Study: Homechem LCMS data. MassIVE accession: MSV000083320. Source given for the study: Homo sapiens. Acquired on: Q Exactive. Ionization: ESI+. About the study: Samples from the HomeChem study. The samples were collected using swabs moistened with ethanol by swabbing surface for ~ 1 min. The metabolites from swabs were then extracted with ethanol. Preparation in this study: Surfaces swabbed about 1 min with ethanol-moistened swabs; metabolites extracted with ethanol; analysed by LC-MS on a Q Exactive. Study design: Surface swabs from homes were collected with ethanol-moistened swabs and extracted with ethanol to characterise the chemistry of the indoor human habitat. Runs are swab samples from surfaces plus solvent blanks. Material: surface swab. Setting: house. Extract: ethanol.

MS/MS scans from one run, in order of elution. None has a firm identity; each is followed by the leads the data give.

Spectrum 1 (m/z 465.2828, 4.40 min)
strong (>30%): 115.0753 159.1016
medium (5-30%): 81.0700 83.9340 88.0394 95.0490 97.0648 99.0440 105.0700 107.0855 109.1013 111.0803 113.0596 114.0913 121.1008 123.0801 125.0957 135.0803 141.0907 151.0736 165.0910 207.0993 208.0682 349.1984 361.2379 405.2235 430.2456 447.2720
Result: Mass differences fit H2O to 447.2720, H2O + NH3 to 430.2456. Low-mass fragments fit 159.1016 C8H15O3+, 135.0803 C9H11O+, 121.1008 C9H13+, 115.0753 C6H11O2+, 114.0913 C6H12NO+, 113.0596 C6H9O2+, 109.1013 C8H13+, 107.0855 C8H11+, 105.0700 C8H9+, 99.0440 C5H7O2+, 97.0648 C6H9O+, 95.0490 C6H7O+, 88.0394 C3H6NO2+, 81.0700 C6H9+.

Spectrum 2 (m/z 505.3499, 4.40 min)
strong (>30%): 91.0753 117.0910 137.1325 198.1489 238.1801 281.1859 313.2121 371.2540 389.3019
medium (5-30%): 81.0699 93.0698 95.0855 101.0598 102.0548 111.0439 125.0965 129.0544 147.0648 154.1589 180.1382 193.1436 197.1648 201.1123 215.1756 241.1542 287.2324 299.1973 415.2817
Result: Low-mass fragments fit 154.1589 C10H20N+, 137.1325 C10H17+, 125.0965 C8H13O+, 117.0910 C6H13O2+, 102.0548 C4H8NO2+, 101.0598 C5H9O2+, 95.0855 C7H11+, 93.0698 C7H9+, 91.0753 C4H11O2+, 81.0699 C6H9+.

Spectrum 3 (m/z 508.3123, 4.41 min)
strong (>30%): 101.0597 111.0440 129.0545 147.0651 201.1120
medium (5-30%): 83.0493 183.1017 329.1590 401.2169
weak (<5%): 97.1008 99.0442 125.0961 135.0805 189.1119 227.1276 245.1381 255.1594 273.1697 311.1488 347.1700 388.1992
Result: Likely O=C(CCCCC(=O)OCCCCOC(=O)CCCCC(=O)OCCCCO)OCCCCO (C24H42O10, [M+NH4]+). Class: Carboxylic acids and derivatives. Confidence 0.78.
Possible structures for C24H42O10 [M+NH4]+ (probability): 0.78 O=C(CCCCC(=O)OCCCCOC(=O)CCCCC(=O)OCCCCO)OCCCCO | 0.22 something else
Peaks: 83.0493: C5H7O+ | 101.0597: C5H9O2+ | 111.0440: C6H7O2+ | 129.0545: C6H9O3+ | 147.0651: C6H11O4+ | 183.1017: C10H15O3+ | 201.1120: C10H17O4+ (*C(=O)CCCCC(=O)OCCCCO)

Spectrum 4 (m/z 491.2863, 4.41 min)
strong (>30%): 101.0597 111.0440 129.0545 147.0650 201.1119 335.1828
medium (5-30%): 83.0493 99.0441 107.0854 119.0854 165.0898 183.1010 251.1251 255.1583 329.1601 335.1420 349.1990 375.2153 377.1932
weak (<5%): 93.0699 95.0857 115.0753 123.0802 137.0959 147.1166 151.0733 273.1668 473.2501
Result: The ion is C24H43O10+. Class: Carboxylic acids and derivatives. Confidence 0.96.
Peaks: 83.0493: C5H7O+ | 93.0699: C7H9+ | 95.0857: C7H11+ | 99.0441: C5H7O2+ | 101.0597: C5H9O2+ | 107.0854: C8H11+ | 111.0440: C6H7O2+ | 115.0753: C6H11O2+ | 119.0854: C9H11+ | 123.0802: C8H11O+ | 129.0545: C6H9O3+ | 137.0959: C9H13O+ | 147.0650: C6H11O4+ | 147.1166: C11H15+ | 183.1010: C10H15O3+ | 201.1119: C10H17O4+ | 255.1583: C14H23O4+ | 329.1601: C16H25O7+ | 375.2153: C22H31O5+

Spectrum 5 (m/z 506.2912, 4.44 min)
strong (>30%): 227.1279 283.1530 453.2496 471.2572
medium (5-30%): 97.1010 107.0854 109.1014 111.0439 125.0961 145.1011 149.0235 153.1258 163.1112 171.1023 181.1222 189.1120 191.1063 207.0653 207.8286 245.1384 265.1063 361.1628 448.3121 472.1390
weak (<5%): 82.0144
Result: Low-mass fragments fit 171.1023 C9H15O3+, 145.1011 C11H13+, 125.0961 C8H13O+, 109.1014 C8H13+, 107.0854 C8H11+, 97.1010 C7H13+. Formula candidates: C28H44NO5S+, score 0.09.

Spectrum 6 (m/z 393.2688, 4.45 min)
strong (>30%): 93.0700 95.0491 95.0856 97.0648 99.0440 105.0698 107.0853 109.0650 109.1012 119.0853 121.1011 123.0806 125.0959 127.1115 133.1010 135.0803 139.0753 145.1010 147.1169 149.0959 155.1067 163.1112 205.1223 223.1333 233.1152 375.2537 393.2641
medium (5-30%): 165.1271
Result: Low-mass fragments fit 155.1067 C9H15O2+, 147.1169 C11H15+, 145.1010 C11H13+, 133.1010 C10H13+, 123.0806 C8H11O+, 121.1011 C9H13+, 119.0853 C9H11+, 109.1012 C8H13+, 109.0650 C7H9O+, 107.0853 C8H11+, 105.0698 C8H9+, 99.0440 C5H7O2+, 97.0648 C6H9O+, 95.0856 C7H11+, 95.0491 C6H7O+, 93.0700 C7H9+.

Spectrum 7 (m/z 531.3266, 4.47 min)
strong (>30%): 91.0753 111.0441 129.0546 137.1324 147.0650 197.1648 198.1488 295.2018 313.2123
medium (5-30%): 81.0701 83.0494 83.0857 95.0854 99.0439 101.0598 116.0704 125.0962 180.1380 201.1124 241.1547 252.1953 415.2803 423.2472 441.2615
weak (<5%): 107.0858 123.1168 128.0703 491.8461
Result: Ion formula probably C26H47N2O9+. Confidence 0.56.
Peaks: 81.0701: C6H9+ | 83.0494: C5H7O+ | 83.0857: C6H11+ | 91.0753: C4H11O2+ | 95.0854: C7H11+ | 99.0439: C5H7O2+ | 101.0598: C5H9O2+ | 107.0858: C8H11+ | 111.0441: C6H7O2+ | 116.0704: C5H10NO2+ | 123.1168: C9H15+ | 125.0962: C8H13O+ | 128.0703: C6H10NO2+ | 129.0546: C6H9O3+ | 137.1324: C10H17+ | 147.0650: C6H11O4+ | 180.1380: C11H18NO+ | 197.1648: C11H21N2O+ | 198.1488: C11H20NO2+ | 201.1124: C10H17O4+ | 241.1547: C12H21N2O3+ | 252.1953: C15H26NO2+ | 295.2018: C16H27N2O3+ | 313.2123: C16H29N2O4+ | 415.2803: C21H39N2O6+ | 441.2615: C22H37N2O7+

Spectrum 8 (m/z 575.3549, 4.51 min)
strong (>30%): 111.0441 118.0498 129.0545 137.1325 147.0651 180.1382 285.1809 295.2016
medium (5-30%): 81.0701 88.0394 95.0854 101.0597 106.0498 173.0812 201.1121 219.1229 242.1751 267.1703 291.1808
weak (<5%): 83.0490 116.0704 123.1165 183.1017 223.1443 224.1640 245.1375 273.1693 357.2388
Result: Likely formula C28H50N2O10 ([M+H]+, ion C28H51N2O10+). Confidence 0.81.
Peaks: 81.0701: C6H9+ | 83.0490: C5H7O+ | 88.0394: C3H6NO2+ | 95.0854: C7H11+ | 101.0597: C5H9O2+ | 106.0498: C3H8NO3+ | 111.0441: C6H7O2+ | 118.0498: C4H8NO3+ | 123.1165: C9H15+ | 129.0545: C6H9O3+ | 137.1325: C10H17+ | 147.0651: C6H11O4+ | 173.0812: C8H13O4+ | 180.1382: C11H18NO+ | 201.1121: C10H17O4+ | 219.1229: C10H19O5+ | 223.1443: C12H19N2O2+ | 242.1751: C13H24NO3+ | 245.1375: C12H21O5+ | 267.1703: C14H23N2O3+ | 285.1809: C14H25N2O4+ | 291.1808: C14H27O6+ | 295.2016: C16H27N2O3+

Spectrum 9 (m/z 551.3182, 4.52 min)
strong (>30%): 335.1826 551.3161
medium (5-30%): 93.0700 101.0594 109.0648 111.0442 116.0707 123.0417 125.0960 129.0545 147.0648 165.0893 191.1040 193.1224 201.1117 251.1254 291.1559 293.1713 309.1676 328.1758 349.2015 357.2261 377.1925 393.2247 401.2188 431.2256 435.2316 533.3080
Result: Ion formula probably C28H48NaO9+. This scan alone may not settle the call. Confidence 0.74.
Peaks: 93.0700: C7H9+ | 101.0594: C5H9O2+ | 109.0648: C7H9O+ | 111.0442: C6H7O2+ | 123.0417: C5H8NaO2+ | 125.0960: C8H13O+ | 129.0545: C6H9O3+ | 147.0648: C6H11O4+ | 165.0893: C8H14NaO2+ | 191.1040: C10H16NaO2+ | 193.1224: C12H17O2+ | 201.1117: C10H17O4+ | 251.1254: C12H20NaO4+ | 291.1559: C15H24NaO4+ | 293.1713: C15H26NaO4+ | 309.1676: C15H26NaO5+ | 335.1826: C17H28NaO5+ | 349.2015: C20H29O5+ | 377.1925: C19H30NaO6+ | 393.2247: C20H34NaO6+ | 401.2188: C20H33O8+ | 533.3080: C28H46NaO8+ | 551.3161: precursor

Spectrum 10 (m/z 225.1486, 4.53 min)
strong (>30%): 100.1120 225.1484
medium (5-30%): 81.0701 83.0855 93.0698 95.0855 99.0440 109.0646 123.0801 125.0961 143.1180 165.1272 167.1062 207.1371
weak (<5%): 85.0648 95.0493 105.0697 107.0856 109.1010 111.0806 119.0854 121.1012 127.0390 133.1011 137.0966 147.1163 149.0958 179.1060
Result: Likely formula C13H20O3 ([M+H]+, ion C13H21O3+). Confidence 0.75.
Peaks: 81.0701: C6H9+ | 83.0855: C6H11+ | 85.0648: C5H9O+ | 93.0698: C7H9+ | 95.0493: C6H7O+ | 95.0855: C7H11+ | 99.0440: C5H7O2+ | 105.0697: C8H9+ | 107.0856: C8H11+ | 109.0646: C7H9O+ | 109.1010: C8H13+ | 111.0806: C7H11O+ | 119.0854: C9H11+ | 121.1012: C9H13+ | 123.0801: C8H11O+ | 125.0961: C8H13O+ | 127.0390: C6H7O3+ | 133.1011: C10H13+ | 137.0966: C9H13O+ | 147.1163: C11H15+ | 149.0958: C10H13O+ | 165.1272: C11H17O+ | 167.1062: C10H15O2+ | 179.1060: C11H15O2+ | 207.1371: C13H19O2+ | 225.1484: precursor

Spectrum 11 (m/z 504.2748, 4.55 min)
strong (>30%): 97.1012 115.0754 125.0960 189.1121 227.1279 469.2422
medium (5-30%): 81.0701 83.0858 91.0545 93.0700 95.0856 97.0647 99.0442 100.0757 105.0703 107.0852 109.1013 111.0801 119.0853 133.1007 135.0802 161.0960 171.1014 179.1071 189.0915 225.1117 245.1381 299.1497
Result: Low-mass fragments fit 133.1007 C10H13+, 119.0853 C9H11+, 115.0754 C6H11O2+, 109.1013 C8H13+, 107.0852 C8H11+, 105.0703 C8H9+, 100.0757 C5H10NO+, 99.0442 C5H7O2+, 97.1012 C7H13+, 97.0647 C6H9O+, 95.0856 C7H11+, 93.0700 C7H9+, 91.0545 C7H7+, 83.0858 C6H11+, 81.0701 C6H9+.

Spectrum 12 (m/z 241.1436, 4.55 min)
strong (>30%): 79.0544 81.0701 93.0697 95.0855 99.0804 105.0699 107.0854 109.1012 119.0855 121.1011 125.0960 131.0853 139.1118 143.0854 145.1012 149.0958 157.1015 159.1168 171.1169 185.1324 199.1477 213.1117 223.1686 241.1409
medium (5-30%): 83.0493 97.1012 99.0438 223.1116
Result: Ion formula probably C13H21O4+. This scan alone may not settle the call. Confidence 0.79.
Peaks: 79.0544: C6H7+ | 81.0701: C6H9+ | 83.0493: C5H7O+ | 93.0697: C7H9+ | 95.0855: C7H11+ | 97.1012: C7H13+ | 99.0438: C5H7O2+ | 99.0804: C6H11O+ | 105.0699: C8H9+ | 107.0854: C8H11+ | 109.1012: C8H13+ | 119.0855: C9H11+ | 121.1011: C9H13+ | 125.0960: C8H13O+ | 131.0853: C10H11+ | 139.1118: C9H15O+ | 143.0854: C11H11+ | 145.1012: C11H13+ | 149.0958: C10H13O+ | 157.1015: C12H13+ | 159.1168: C12H15+ | 213.1117: C11H17O4+ | 241.1409: precursor

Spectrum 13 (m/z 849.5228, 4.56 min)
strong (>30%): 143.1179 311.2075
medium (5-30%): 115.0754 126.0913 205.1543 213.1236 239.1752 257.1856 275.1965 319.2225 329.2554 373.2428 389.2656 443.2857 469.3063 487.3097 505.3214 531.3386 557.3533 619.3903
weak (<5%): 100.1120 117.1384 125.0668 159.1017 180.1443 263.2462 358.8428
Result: Low-mass fragments fit 143.1179 C7H15N2O+, 126.0913 C7H12NO+, 115.0754 C6H11O2+.

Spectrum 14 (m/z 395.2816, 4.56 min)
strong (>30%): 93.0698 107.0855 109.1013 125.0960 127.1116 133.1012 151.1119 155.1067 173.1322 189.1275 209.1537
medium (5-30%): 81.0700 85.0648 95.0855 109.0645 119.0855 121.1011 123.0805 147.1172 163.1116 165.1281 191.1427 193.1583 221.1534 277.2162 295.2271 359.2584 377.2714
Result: Mass differences fit H2O to 377.2714. Low-mass fragments fit 173.1322 C13H17+, 165.1281 C11H17O+, 155.1067 C9H15O2+, 151.1119 C10H15O+, 147.1172 C11H15+, 133.1012 C10H13+, 127.1116 C8H15O+, 125.0960 C8H13O+, 123.0805 C8H11O+, 121.1011 C9H13+, 119.0855 C9H11+, 109.1013 C8H13+, 107.0855 C8H11+, 95.0855 C7H11+, 93.0698 C7H9+, 85.0648 C5H9O+, 81.0700 C6H9+. Formula candidates: C22H40N2O2P+, score 0.12; C20H43O5S+, score 0.11.

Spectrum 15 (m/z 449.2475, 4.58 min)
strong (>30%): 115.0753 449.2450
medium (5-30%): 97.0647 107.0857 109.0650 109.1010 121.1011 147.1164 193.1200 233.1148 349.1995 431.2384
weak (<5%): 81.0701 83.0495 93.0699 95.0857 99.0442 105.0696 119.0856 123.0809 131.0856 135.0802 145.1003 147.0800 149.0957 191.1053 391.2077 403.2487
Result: Low-mass fragments fit 147.1164 C11H15+, 121.1011 C9H13+, 115.0753 C6H11O2+, 109.1010 C8H13+, 109.0650 C7H9O+, 107.0857 C8H11+, 97.0647 C6H9O+.
